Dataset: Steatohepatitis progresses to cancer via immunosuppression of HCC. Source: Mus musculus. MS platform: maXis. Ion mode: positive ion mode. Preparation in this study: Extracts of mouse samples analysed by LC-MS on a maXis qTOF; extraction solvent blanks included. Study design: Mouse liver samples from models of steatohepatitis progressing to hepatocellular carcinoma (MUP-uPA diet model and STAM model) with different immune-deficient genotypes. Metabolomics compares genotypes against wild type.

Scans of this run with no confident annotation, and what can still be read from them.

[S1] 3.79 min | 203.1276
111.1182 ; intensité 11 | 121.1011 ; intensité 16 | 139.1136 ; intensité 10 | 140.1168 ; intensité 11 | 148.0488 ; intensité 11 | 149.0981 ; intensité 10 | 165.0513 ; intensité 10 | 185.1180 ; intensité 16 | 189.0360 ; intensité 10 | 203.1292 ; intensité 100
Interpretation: Ion C10H19O4+, likely [M+H]+ of C10H18O4; structure open.

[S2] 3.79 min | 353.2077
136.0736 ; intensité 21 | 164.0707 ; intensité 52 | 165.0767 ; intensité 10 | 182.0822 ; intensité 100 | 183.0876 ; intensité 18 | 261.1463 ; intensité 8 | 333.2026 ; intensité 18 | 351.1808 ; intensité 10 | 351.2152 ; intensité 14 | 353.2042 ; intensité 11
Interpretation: Ion formula probably C18H29N2O5+. A better scan would help confirm this.

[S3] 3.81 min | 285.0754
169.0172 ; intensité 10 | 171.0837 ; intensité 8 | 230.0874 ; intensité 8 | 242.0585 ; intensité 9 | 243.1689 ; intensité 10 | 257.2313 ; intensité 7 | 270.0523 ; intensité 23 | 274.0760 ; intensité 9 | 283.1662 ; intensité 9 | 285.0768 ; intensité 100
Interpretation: Ion formula probably C16H13O5+.

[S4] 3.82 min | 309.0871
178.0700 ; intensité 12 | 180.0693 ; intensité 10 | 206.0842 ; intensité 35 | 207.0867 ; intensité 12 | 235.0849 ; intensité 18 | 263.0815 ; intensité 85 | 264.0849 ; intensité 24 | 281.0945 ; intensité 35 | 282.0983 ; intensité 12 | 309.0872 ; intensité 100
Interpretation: Ion C17H13N2O4+, likely [M+H]+ of C17H12N2O4; structure open.

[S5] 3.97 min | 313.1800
79.0559 ; intensité 8 | 168.0930 ; intensité 9 | 169.1007 ; intensité 9 C13H13+ | 173.0983 ; intensité 11 | 187.1115 ; intensité 9 C13H15O+ | 211.1096 ; intensité 24 | 267.1732 ; intensité 100 C19H23O+ | 268.1802 ; intensité 20 | 293.2118 ; intensité 10 | 313.1815 ; intensité 37 C20H25O3+ (precursor)
Interpretation: Ion C20H25O3+, likely [M+H]+ of C20H24O3; structure open.

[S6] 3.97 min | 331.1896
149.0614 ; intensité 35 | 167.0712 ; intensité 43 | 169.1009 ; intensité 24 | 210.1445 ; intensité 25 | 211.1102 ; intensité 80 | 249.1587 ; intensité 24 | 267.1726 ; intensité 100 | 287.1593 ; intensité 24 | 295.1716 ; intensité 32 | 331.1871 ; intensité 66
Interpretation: Neutral losses: CH2O2 + H2O to 267.1726. By mass alone: 169.1009 C13H13+. Formula: undetermined. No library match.

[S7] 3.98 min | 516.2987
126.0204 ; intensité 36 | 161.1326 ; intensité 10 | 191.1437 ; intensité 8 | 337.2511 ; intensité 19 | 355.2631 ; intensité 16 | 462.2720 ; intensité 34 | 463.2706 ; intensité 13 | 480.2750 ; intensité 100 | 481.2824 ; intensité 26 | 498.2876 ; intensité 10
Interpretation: Composition C26H46NO7S+; not identified further. A better scan would help confirm this.

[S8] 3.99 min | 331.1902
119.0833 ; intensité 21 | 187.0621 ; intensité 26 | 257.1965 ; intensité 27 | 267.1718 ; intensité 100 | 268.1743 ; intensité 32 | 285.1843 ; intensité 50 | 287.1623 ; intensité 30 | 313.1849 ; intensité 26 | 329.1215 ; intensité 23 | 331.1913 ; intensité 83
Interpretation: Composition C20H27O4+; not identified further.

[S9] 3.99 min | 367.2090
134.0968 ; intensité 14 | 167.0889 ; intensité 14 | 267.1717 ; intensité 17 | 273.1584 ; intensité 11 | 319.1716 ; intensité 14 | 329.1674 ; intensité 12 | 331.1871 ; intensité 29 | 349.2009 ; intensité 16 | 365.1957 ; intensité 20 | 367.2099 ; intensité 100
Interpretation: Ion formula probably C18H32NaO6+.

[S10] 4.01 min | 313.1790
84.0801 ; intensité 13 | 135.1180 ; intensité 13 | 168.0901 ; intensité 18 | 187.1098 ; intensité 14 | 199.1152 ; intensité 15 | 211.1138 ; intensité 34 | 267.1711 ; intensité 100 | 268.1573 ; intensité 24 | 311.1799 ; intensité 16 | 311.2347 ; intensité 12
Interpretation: Neutral losses: CH3NO to 268.1573. By mass alone: 84.0801 C5H10N+. Formula: undetermined. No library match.

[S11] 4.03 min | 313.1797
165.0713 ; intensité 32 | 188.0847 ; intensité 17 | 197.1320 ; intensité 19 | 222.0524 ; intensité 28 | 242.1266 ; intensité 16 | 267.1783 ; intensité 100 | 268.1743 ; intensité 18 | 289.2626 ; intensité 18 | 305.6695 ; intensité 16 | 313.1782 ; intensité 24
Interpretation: Ion formula probably C20H25O3+. Much of the strong signal is not assigned to this ion.

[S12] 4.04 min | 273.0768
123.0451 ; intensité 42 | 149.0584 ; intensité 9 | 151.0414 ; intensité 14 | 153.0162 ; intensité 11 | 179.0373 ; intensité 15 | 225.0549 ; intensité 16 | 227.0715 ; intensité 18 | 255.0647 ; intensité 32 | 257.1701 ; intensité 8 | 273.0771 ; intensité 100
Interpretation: Composition C15H13O5+; not identified further. A better scan would help confirm this.

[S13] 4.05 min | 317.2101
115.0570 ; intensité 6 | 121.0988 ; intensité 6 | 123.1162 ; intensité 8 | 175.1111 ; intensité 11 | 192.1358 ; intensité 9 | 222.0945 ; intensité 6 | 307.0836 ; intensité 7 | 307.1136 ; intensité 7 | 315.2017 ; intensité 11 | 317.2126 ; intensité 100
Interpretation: Ion formula probably C20H29O3+. A better scan would help confirm this.

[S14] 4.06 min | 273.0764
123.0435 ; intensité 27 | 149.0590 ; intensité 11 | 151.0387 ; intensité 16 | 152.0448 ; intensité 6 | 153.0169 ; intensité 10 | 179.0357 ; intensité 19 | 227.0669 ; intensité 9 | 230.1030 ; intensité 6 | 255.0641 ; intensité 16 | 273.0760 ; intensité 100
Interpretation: Composition C15H13O5+; not identified further.

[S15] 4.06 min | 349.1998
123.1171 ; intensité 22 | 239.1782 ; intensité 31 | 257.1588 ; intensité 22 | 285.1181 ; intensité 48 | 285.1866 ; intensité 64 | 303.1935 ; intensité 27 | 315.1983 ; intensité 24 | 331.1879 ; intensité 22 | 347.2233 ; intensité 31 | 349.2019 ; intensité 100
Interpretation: Ion C20H29O5+, likely [M+H]+ of C20H28O5; structure open.

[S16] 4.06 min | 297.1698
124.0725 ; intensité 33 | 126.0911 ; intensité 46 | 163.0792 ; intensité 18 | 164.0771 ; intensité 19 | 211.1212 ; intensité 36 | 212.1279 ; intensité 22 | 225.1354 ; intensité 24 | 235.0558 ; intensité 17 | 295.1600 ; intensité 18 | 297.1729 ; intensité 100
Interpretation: Formula: undetermined. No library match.

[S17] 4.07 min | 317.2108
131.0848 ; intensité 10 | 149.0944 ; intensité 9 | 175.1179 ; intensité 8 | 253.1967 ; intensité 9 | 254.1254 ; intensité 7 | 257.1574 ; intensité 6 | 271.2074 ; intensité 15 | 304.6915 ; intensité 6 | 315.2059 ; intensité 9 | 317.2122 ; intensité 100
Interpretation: By mass alone: 131.0848 C10H11+. Formula: undetermined. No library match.

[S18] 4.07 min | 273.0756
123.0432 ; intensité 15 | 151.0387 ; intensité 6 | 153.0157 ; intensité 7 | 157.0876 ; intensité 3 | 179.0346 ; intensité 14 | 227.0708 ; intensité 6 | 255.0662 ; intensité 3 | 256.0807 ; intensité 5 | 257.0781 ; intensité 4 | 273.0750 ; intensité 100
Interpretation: Composition C15H13O5+; not identified further.

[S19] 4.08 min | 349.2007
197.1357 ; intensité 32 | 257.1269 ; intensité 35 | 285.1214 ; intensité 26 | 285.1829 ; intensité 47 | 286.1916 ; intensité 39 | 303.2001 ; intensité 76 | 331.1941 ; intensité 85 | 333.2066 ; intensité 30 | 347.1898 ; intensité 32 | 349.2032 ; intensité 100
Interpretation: Formula: undetermined. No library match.

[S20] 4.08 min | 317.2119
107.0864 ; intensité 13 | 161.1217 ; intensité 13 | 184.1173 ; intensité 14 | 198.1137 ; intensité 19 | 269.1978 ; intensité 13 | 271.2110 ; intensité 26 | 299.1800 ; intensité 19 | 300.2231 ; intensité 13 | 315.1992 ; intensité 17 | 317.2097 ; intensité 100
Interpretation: Ion formula probably C20H29O3+. A better scan would help confirm this. Much of the strong signal is not assigned to this ion.

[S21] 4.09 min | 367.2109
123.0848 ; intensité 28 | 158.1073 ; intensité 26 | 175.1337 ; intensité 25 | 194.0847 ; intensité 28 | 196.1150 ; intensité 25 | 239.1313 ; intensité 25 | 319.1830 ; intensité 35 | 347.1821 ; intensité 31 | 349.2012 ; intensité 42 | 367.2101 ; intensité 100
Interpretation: Ion formula probably C20H31O6+. Much of the strong signal is not assigned to this ion.

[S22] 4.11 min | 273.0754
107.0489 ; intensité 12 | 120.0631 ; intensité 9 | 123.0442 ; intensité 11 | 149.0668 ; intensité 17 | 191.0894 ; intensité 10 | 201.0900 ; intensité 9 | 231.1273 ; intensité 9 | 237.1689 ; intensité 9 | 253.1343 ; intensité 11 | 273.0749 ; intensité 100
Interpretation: Ion formula probably C15H13O5+.

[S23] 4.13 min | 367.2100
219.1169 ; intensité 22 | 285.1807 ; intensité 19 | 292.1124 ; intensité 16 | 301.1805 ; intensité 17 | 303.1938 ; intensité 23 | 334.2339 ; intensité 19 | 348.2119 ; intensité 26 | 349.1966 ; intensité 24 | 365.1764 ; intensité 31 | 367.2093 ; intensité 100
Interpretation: Ion formula probably C20H31O6+. A better scan would help confirm this.

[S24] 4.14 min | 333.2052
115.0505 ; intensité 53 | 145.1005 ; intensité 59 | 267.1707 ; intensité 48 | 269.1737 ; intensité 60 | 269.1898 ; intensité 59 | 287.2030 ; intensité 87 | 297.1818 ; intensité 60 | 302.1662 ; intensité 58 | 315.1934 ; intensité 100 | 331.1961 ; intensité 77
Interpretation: Composition C20H29O4+; not identified further.

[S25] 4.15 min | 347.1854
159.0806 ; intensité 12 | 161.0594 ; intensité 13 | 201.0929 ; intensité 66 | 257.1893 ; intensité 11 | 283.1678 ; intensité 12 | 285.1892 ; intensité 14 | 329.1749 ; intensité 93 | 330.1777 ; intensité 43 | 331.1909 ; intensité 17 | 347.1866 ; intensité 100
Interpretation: Ion C20H27O5+, likely [M+H]+ of C20H26O5; structure open.

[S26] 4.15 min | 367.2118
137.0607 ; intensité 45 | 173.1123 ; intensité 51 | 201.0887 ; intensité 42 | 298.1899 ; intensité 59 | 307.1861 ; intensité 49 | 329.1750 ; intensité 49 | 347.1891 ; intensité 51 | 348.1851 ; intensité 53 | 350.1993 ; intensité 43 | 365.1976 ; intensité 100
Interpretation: Formula: undetermined. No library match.

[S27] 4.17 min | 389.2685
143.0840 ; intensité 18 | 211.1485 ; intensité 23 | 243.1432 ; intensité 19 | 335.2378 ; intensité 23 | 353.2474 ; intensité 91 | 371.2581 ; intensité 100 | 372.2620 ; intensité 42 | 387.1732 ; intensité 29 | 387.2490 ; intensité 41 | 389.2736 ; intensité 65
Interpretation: Neutral losses: H2O to 371.2581, 2 H2O to 353.2474, 3 H2O to 335.2378. Formula: undetermined. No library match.

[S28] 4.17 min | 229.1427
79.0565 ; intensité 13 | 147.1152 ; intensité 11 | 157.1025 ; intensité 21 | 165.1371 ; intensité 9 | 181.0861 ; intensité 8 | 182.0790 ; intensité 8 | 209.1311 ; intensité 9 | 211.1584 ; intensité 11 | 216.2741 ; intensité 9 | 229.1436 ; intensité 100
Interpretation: Ion formula probably C12H21O4+. A better scan would help confirm this.

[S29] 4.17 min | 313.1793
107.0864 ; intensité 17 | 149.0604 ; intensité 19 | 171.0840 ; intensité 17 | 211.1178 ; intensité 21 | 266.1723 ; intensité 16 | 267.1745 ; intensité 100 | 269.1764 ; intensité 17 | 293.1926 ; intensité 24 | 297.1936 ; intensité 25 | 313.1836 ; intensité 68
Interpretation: Neutral losses: CH2O2 to 267.1745. Formula candidates: C20H25O3+ (21% of fragment height). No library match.

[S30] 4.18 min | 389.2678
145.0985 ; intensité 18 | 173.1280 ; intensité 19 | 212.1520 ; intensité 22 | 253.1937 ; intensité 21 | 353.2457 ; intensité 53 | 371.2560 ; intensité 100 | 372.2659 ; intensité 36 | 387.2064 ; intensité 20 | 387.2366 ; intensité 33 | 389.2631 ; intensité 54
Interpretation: Neutral losses: H2O to 371.2560, 2 H2O to 353.2457. Formula: undetermined. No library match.
